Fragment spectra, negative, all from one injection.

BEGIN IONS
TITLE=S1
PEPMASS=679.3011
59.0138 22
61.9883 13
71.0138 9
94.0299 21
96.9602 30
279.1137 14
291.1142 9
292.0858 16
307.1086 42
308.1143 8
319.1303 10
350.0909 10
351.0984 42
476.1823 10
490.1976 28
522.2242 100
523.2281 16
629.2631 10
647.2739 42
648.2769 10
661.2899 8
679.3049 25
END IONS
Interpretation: Low-mass fragments fit 94.0299 C5H4NO-, 71.0138 C3H3O2-, 59.0138 C2H3O2-. Collision energy 27.5.

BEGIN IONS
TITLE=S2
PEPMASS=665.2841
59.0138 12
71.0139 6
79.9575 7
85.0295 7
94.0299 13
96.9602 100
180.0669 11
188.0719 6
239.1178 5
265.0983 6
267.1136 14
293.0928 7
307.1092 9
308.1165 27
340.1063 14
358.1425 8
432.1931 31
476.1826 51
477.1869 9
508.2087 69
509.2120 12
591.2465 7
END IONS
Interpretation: Low-mass fragments fit 94.0299 C5H4NO-, 85.0295 C4H5O2-, 71.0139 C3H3O2-, 59.0138 C2H3O2-. Collision energy 27.5.

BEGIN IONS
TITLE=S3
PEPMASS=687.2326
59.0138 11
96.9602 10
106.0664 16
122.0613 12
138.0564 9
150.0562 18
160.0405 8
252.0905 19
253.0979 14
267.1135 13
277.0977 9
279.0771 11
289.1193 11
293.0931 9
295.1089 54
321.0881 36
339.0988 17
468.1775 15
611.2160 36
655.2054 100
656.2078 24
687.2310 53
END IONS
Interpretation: Low-mass fragments fit 138.0564 C7H8NO2-, 122.0613 C7H8NO-, 106.0664 C7H8N-, 59.0138 C2H3O2-. Collision energy 27.5.

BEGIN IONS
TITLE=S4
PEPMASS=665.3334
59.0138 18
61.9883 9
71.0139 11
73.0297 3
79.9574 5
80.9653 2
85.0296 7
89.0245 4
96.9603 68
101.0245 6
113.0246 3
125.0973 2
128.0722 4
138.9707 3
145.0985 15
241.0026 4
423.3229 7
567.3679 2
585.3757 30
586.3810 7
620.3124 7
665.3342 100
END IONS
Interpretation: Candidate ion formulas, none certain: C31H49N6O8S- (score 0.15, explains 95%). Low-mass fragments fit 145.0985 C6H13N2O2-, 128.0722 C6H10NO2-, 101.0245 C4H5O3-, 89.0245 C3H5O3-, 85.0296 C4H5O2-, 71.0139 C3H3O2-, 59.0138 C2H3O2-. Collision energy 27.5.

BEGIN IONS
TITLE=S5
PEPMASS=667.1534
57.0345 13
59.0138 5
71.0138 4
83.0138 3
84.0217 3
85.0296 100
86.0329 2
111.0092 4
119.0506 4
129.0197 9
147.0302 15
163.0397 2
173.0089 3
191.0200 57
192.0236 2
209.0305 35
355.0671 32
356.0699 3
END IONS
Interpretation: Candidate ion formulas, none certain: C26H35O18S- (score 0.10, explains 95%). Low-mass fragments fit 147.0302 C5H7O5-, 129.0197 C5H5O4-, 85.0296 C4H5O2-, 59.0138 C2H3O2-, 57.0345 C3H5O-. Collision energy 27.5.

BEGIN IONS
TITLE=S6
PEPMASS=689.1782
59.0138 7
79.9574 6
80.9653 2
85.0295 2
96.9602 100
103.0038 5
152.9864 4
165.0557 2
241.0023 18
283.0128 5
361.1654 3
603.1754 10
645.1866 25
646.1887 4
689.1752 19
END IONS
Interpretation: Low-mass fragments fit 103.0038 C3H3O4-, 59.0138 C2H3O2-. Collision energy 27.5.

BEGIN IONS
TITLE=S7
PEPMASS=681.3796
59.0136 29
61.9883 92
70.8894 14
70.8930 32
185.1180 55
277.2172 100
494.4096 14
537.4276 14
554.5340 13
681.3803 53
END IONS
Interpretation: Candidate ion formulas, none certain: C31H57N2O14- (score 0.16, explains 68%). Low-mass fragments fit 59.0136 C2H3O2-. Collision energy 27.5.

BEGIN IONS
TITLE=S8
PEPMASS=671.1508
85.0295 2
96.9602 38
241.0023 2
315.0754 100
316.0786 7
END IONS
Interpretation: Candidate ion formulas, none certain: C25H35O19S- (score 0.37, explains 100%). Collision energy 27.5.

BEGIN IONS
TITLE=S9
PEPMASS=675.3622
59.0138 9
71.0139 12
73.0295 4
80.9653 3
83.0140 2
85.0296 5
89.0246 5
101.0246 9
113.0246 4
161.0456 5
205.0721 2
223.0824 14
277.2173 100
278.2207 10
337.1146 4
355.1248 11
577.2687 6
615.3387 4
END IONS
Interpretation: Low-mass fragments fit 101.0246 C4H5O3-, 71.0139 C3H3O2-, 59.0138 C2H3O2-. Collision energy 27.5.

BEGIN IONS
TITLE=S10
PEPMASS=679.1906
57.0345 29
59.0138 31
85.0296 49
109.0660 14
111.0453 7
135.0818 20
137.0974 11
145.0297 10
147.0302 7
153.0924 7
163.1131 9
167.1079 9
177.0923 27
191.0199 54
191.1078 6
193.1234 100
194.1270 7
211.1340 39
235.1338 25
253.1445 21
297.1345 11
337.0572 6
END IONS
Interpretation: Candidate ion formulas, none certain: C24H39O22- (score 0.57, explains 97%). Under C24H39O22-: main product ions: 337.0572 C15H13O9-, 297.1345 C15H21O6-, 253.1445 C14H21O4-, 235.1338 C14H19O3-, 211.1340 C12H19O3-, 193.1234 C12H17O2-, 191.1078 C12H15O2-, 191.0199 C6H7O7-, 177.0923 C11H13O2-, 167.1079 C10H15O2-, 163.1131 C11H15O-, 153.0924 C9H13O2-, 147.0302 C5H7O5-, 145.0297 C9H5O2-, 137.0974 C9H13O-, 135.0818 C9H11O-, 111.0453 C6H7O2-, 109.0660 C7H9O-, 85.0296 C4H5O2-, 59.0138 C2H3O2-, 57.0345 C3H5O-. Collision energy 27.5.

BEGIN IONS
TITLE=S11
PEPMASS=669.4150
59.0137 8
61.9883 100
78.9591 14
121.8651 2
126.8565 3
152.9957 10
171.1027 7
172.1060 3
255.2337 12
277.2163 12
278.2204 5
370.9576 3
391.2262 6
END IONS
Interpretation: Low-mass fragments fit 171.1027 C9H15O3-, 59.0137 C2H3O2-. Collision energy 27.5.

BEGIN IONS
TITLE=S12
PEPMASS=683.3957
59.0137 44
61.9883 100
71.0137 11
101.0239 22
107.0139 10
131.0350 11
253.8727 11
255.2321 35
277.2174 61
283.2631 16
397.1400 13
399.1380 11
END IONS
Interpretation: Low-mass fragments fit 131.0350 C5H7O4-, 71.0137 C3H3O2-, 59.0137 C2H3O2-. Collision energy 27.5.

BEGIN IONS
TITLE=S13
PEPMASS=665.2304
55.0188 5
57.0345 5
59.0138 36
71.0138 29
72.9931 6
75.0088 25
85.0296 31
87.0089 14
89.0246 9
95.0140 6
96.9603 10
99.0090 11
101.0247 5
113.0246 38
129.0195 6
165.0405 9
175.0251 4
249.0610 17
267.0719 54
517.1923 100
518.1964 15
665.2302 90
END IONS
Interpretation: Candidate ion formulas, none certain: C28H41O18- (score 0.88, explains 92%). Under C28H41O18-: fragments: 517.1923 C23H33O13-, 267.0719 C9H15O9-, 249.0610 C9H13O8-, 175.0251 C6H7O6-, 165.0405 C5H9O6-, 129.0195 C5H5O4-, 113.0246 C5H5O3-, 101.0247 C4H5O3-, 99.0090 C4H3O3-, 95.0140 C5H3O2-, 89.0246 C3H5O3-, 87.0089 C3H3O3-, 85.0296 C4H5O2-, 75.0088 C2H3O3-, 72.9931 C2HO3-, 71.0138 C3H3O2-, 59.0138 C2H3O2-, 57.0345 C3H5O-, 55.0188 C3H3O-. Collision energy 27.5.

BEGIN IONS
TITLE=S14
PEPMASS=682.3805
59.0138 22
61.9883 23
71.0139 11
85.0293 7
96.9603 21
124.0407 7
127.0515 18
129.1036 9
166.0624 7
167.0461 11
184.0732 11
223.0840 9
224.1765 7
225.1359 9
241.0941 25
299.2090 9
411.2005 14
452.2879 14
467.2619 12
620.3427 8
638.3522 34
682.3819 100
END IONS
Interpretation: Low-mass fragments fit 129.1036 C6H13N2O-, 127.0515 C5H7N2O2-, 124.0407 C6H6NO2-, 85.0293 C4H5O2-, 71.0139 C3H3O2-, 59.0138 C2H3O2-. Collision energy 27.5.

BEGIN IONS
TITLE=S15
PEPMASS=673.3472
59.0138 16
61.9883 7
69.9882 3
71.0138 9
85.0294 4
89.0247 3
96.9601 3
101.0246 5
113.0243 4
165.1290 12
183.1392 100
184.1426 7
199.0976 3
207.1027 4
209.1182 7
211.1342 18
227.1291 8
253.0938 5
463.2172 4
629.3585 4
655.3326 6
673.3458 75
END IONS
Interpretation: Low-mass fragments fit 165.1290 C11H17O-, 101.0246 C4H5O3-, 71.0138 C3H3O2-, 59.0138 C2H3O2-. Collision energy 27.5.

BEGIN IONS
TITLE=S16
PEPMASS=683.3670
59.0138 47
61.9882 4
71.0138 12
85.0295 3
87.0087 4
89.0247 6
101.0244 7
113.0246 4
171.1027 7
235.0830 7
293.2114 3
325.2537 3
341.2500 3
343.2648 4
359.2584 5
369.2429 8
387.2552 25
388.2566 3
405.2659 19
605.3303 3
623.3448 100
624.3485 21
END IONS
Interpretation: Low-mass fragments fit 171.1027 C9H15O3-, 101.0244 C4H5O3-, 89.0247 C3H5O3-, 71.0138 C3H3O2-, 59.0138 C2H3O2-. Collision energy 27.5.

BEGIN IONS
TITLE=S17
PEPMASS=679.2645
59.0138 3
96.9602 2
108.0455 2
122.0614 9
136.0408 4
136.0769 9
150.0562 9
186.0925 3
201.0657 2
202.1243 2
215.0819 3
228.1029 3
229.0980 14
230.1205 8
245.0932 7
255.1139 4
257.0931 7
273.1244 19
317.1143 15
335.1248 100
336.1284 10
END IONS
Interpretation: Candidate ion formulas, none certain: C31H43N4O11S- (score 0.14, explains 100%). Low-mass fragments fit 136.0769 C8H10NO-, 122.0614 C7H8NO-. Collision energy 27.5.

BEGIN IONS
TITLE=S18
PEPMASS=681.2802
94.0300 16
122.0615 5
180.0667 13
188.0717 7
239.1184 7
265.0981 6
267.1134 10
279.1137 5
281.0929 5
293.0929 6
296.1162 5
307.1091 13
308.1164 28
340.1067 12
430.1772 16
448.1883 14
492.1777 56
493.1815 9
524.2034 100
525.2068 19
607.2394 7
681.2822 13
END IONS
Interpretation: Low-mass fragments fit 122.0615 C7H8NO-, 94.0300 C5H4NO-. Collision energy 27.5.

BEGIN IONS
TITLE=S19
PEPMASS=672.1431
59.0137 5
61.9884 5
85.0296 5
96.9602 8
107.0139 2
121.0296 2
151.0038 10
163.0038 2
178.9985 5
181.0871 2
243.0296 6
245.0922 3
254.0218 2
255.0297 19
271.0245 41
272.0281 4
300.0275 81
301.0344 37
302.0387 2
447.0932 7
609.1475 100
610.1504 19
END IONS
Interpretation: Low-mass fragments fit 85.0296 C4H5O2-, 59.0137 C2H3O2-. Collision energy 27.5.

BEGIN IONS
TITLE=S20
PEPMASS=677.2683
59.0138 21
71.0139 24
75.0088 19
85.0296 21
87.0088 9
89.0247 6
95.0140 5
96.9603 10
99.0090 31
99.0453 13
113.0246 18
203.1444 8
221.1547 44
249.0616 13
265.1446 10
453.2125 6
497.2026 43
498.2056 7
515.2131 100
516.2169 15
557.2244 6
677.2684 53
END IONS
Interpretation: Low-mass fragments fit 113.0246 C5H5O3-, 99.0453 C5H7O2-, 99.0090 C4H3O3-, 95.0140 C5H3O2-, 89.0247 C3H5O3-, 87.0088 C3H3O3-, 85.0296 C4H5O2-, 75.0088 C2H3O3-, 71.0139 C3H3O2-, 59.0138 C2H3O2-. Possible markers: 113.0246 (hexuronic acid or hexose fragment). Collision energy 27.5.

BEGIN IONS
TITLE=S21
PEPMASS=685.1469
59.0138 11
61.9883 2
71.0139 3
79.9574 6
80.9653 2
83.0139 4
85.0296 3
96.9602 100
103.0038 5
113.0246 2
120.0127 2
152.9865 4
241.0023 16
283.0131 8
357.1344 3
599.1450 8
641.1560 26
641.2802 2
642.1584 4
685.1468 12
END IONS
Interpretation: Low-mass fragments fit 103.0038 C3H3O4-, 59.0138 C2H3O2-. Collision energy 27.5.

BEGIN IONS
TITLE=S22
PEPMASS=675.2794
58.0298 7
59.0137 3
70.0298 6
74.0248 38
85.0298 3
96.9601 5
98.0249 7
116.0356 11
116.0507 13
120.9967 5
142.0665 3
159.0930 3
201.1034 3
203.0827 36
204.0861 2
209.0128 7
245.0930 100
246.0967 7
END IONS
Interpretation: Best ion formula, uncertain: C33H43N2O13-. Collision energy 27.5.
Peak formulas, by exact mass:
- m/z 58.0298 C2H4NO-
- m/z 70.0298 C3H4NO-
- m/z 74.0248 C2H4NO2-
- m/z 98.0249 C4H4NO2-
- m/z 116.0356 C4H6NO3-
- m/z 116.0507 C8H6N-
- m/z 203.0827 C11H11N2O2-
- m/z 245.0930 C13H13N2O3-

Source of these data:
Species named by the depositors: Pithecellobium dulce
Instrument: Q Exactive
Study: Reference metabolome of Pithecellobium dulce, several tissues, redundant spectra removed
